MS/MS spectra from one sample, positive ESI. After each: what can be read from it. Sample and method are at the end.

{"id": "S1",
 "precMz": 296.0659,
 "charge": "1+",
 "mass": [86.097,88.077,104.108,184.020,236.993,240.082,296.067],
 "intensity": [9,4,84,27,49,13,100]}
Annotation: By mass alone: 104.108 C5H14NO+, 88.077 C4H10NO+, 86.097 C5H12N+. Possible markers: 104.108 (choline). Observed at 11.4 min.

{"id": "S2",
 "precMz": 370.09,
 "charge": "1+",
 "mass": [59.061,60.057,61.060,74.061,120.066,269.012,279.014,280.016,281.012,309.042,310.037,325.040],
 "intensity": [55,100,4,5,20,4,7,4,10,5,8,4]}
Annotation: By mass alone: 120.066 C4H10NO3+, 74.061 C3H8NO+, 59.061 C2H7N2+. Observed at 11.3 min.

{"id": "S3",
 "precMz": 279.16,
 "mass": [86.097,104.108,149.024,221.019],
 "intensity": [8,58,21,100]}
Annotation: By mass alone: 104.108 C5H14NO+, 86.097 C5H12N+. Possible markers: 104.108 (choline). Observed at 11.5 min.

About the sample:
Source: Avena barbata
MS platform: Q Exactive
Preparation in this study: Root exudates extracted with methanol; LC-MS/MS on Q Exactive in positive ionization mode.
Method: positive mode, MS/MS, Q Exactive
Time: 3 weeks
Extract: methanol
Setting: hydroponic culture
Material: root exudate
Title: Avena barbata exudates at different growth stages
Keywords: Plant exudates, LCMS, Avena
